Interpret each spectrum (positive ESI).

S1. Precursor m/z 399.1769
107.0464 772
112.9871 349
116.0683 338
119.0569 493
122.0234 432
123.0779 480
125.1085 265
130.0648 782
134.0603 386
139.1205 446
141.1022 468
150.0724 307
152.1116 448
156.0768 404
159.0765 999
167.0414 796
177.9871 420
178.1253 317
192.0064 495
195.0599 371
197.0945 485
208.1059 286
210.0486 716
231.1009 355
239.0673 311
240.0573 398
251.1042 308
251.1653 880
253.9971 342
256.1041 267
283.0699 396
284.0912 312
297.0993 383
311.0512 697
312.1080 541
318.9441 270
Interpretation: Ion formula probably C21H28NaO6+. Another ion of the same compound would help confirm this. tR 9.9 min.

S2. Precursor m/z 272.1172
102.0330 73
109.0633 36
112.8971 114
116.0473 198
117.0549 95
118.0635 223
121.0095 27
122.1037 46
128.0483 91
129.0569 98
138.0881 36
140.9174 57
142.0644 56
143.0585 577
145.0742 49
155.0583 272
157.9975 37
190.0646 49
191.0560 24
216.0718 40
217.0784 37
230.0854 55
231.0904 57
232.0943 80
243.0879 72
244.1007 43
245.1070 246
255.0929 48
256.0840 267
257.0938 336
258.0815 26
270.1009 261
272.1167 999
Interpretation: Likely formula C18H13N3 ([M+H]+, ion C18H14N3+). tR 10.3 min.
Annotated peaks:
  102.0330 = C7H4N+
  118.0635 = C8H8N+
  128.0483 = C9H6N+
  142.0644 = C10H8N+
  143.0585 = C9H7N2+
  145.0742 = C9H9N2+
  155.0583 = C10H7N2+
  190.0646 = C14H8N+
  231.0904 = C16H11N2+
  245.1070 = C17H13N2+
  256.0840 = C17H10N3+
  272.1167 = C18H14N3+ precursor

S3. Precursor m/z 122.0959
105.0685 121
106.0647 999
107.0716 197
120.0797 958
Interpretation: Likely formula C8H11N ([M+H]+, ion C8H12N+). tR 10.7 min.
Structure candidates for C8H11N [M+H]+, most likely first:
  5-Ethyl-2-methylpyridine, CCc1ccc(C)nc1 (7%)
  2-Ethylaniline, CCc1ccccc1N (6%)
  N,N-Dimethylaniline, CN(C)c1ccccc1 (4%)
  other (83%)
Annotated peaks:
  105.0685 = C8H9+
  106.0647 = C7H8N+

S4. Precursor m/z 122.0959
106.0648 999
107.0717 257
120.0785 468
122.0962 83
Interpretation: Tentatively N,N-Dimethylaniline, CN(C)c1ccccc1 or a related isomer (C8H11N, [M+H]+). Class: Pyridines and derivatives. tR 10.3 min.
Structure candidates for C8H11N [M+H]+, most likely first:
  N,N-Dimethylaniline, CN(C)c1ccccc1 (34%)
  2,4,6-Trimethylpyridine, Cc1cc(C)nc(C)c1 (5%)
  other (61%)
Annotated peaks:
  106.0648 = C7H8N+
  122.0962 = C8H12N+ precursor

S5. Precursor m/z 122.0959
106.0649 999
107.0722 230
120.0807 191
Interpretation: Tentatively N,N-Dimethylaniline, CN(C)c1ccccc1 or a related isomer (C8H11N, [M+H]+). Class: Pyridines and derivatives. tR 10.4 min.
Structure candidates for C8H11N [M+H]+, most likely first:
  N,N-Dimethylaniline, CN(C)c1ccccc1 (34%)
  2,4,6-Trimethylpyridine, Cc1cc(C)nc(C)c1 (5%)
  other (61%)
Annotated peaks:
  106.0649 = C7H8N+

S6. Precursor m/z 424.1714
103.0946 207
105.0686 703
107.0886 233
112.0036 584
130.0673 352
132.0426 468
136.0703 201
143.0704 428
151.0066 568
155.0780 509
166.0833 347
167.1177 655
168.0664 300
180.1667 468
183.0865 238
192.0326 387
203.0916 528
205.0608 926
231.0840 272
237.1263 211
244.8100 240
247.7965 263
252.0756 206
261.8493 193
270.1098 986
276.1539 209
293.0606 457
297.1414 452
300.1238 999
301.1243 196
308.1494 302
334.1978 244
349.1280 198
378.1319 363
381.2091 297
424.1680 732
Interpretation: Small ions: 112.0036 C4H2NO3+. Formula: undetermined. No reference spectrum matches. tR 10.8 min.

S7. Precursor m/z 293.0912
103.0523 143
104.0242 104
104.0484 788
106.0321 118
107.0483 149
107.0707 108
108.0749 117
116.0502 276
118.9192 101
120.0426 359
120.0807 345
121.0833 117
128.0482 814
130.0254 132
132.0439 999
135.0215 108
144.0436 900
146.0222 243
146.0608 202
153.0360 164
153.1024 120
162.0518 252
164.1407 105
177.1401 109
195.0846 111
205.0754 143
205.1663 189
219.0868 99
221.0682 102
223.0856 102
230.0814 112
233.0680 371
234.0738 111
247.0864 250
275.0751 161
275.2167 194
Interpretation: Likely formula C17H12N2O3 ([M+H]+, ion C17H13N2O3+). tR 10.3 min.
Structure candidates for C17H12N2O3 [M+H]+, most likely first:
  O=C1CC2(O)c3ccccc3N3C(=O)c4ccccc4N1C32 (30%)
  O=C1C2ON=C(c3ccccc3)C2C(=O)N1c1ccccc1 (4%)
  other (66%)
Annotated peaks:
  103.0523 = C8H7+
  104.0484 = C7H6N+
  107.0483 = C7H7O+
  116.0502 = C8H6N+
  120.0426 = C7H6NO+
  128.0482 = C9H6N+
  132.0439 = C8H6NO+
  144.0436 = C9H6NO+
  205.0754 = C14H9N2+
  221.0682 = C14H9N2O+
  223.0856 = C14H11N2O+
  233.0680 = C15H9N2O+
  247.0864 = C16H11N2O+

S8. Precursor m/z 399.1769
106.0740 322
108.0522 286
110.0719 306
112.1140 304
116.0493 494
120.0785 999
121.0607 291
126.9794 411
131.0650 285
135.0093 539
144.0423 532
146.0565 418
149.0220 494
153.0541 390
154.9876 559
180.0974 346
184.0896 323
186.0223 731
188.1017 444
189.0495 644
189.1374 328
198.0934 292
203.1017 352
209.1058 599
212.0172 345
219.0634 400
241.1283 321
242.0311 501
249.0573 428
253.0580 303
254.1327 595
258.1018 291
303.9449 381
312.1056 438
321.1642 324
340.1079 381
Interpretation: Ion formula probably C21H28NaO6+. Another ion of the same compound would help confirm this. Some main peaks are unassigned, so the spectrum may be mixed. tR 10.0 min.

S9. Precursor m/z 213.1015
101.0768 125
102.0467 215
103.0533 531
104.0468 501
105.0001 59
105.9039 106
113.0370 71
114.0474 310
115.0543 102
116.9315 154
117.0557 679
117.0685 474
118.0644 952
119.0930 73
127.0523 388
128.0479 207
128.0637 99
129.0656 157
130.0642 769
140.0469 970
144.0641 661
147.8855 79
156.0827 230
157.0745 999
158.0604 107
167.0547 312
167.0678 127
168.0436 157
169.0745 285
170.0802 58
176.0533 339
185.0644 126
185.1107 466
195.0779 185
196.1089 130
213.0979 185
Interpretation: Ion formula probably C13H13N2O+. The call may need more than this one scan. tR 10.6 min.
Annotated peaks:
  103.0533 = C8H7+
  113.0370 = C9H5+
  115.0543 = C9H7+
  117.0685 = C9H9+
  118.0644 = C8H8N+
  127.0523 = C10H7+
  128.0479 = C9H6N+
  130.0642 = C9H8N+
  157.0745 = C10H9N2+
  158.0604 = C10H8NO+
  168.0436 = C11H6NO+
  169.0745 = C11H9N2+

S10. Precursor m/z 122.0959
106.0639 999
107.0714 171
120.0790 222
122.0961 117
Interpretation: Tentatively N,N-Dimethylaniline, CN(C)c1ccccc1 or a related isomer (C8H11N, [M+H]+). Class: Pyridines and derivatives. tR 10.3 min.
Structure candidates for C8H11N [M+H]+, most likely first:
  N,N-Dimethylaniline, CN(C)c1ccccc1 (34%)
  2,4,6-Trimethylpyridine, Cc1cc(C)nc(C)c1 (5%)
  other (61%)
Annotated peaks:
  106.0639 = C7H8N+
  122.0961 = C8H12N+ precursor

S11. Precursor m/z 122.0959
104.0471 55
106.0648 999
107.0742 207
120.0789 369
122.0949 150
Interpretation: Tentatively N,N-Dimethylaniline, CN(C)c1ccccc1 or a related isomer (C8H11N, [M+H]+). Class: Pyridines and derivatives. tR 10.5 min.
Structure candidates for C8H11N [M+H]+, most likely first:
  N,N-Dimethylaniline, CN(C)c1ccccc1 (34%)
  2,4,6-Trimethylpyridine, Cc1cc(C)nc(C)c1 (5%)
  other (61%)
Annotated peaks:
  106.0648 = C7H8N+
  122.0949 = C8H12N+ precursor

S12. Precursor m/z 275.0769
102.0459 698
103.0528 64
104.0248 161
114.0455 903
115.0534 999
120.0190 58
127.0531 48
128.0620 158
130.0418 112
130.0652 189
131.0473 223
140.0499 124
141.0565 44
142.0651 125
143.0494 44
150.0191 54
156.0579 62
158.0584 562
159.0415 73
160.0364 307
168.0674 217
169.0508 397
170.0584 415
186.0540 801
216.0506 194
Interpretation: Tentatively [(E)-[5-(4-nitrophenyl)furan-2-yl]methylideneamino]urea, NC(=O)NN=Cc1ccc(-c2ccc([N+](=O)[O-])cc2)o1 or a related isomer (C12H10N4O4, [M+H]+). Class: Benzene and substituted derivatives. tR 11.0 min.
Structure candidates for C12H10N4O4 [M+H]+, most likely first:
  [(E)-[5-(4-nitrophenyl)furan-2-yl]methylideneamino]urea, NC(=O)NN=Cc1ccc(-c2ccc([N+](=O)[O-])cc2)o1 (31%)
  other (69%)
Annotated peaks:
  103.0528 = C8H7+
  115.0534 = C9H7+
  127.0531 = C10H7+
  130.0652 = C9H8N+
  140.0499 = C10H6N+
  142.0651 = C10H8N+
  143.0494 = C10H7O+
  150.0191 = C7H4NO3+
  158.0584 = C10H8NO+
  169.0508 = C9H5N4+
  170.0584 = C11H8NO+
  186.0540 = C11H8NO2+

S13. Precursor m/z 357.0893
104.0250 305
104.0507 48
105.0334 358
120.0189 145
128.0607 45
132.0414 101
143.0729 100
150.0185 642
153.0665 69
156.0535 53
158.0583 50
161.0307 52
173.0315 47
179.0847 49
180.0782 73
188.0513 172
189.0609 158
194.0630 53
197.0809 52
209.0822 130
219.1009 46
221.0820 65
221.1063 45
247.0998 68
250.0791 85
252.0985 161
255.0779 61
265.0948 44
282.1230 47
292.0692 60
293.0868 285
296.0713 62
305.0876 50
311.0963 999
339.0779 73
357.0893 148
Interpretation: Formula candidates: C18H17N2O4S+ (score 0.30, explains 97%). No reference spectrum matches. tR 10.2 min.

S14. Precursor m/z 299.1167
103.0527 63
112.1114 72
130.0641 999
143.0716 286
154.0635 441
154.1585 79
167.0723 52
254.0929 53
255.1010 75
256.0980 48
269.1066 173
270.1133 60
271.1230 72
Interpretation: Ion formula probably C20H15N2O+. tR 10.4 min.
Annotated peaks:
  103.0527 = C8H7+
  130.0641 = C9H8N+
  154.0635 = C11H8N+
  254.0929 = C19H12N+
  269.1066 = C19H13N2+
  271.1230 = C19H15N2+

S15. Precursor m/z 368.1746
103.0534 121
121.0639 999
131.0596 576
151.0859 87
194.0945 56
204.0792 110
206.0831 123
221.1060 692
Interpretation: Ion formula probably C24H22N3O+. tR 10.0 min.
Annotated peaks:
  103.0534 = C8H7+
  121.0639 = C8H9O+
  131.0596 = C8H7N2+
  151.0859 = C8H11N2O+
  194.0945 = C14H12N+
  204.0792 = C15H10N+
  221.1060 = C15H13N2+

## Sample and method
Organism listed for the study: Environmental
Acquired on: Agilent 6545 LC/Q-TOF
Treatment: Dantrolene
Medium: GAM medium
Data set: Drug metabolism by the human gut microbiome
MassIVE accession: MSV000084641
